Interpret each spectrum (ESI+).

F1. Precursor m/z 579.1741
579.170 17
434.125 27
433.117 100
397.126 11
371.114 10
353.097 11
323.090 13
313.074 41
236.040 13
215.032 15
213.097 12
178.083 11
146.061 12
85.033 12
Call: Tentative composition C27H31O14+. Eluted at 140 s.

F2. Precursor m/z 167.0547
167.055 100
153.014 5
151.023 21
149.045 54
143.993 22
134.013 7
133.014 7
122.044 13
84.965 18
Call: Likely siloxane background ion. Eluted at 145 s.

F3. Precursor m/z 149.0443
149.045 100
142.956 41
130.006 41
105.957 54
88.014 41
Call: Ion formula C6H13S2+; adduct and structure open. This scan alone may not settle the call. Eluted at 146 s.

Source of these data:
Organism: Citrus sinensis
Mass spectrometer: maXis 4G
Material: leaf
Extract: ethanol (100%)
Data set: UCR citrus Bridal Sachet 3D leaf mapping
Tags: citrus, orange, HLB, greening, leaf
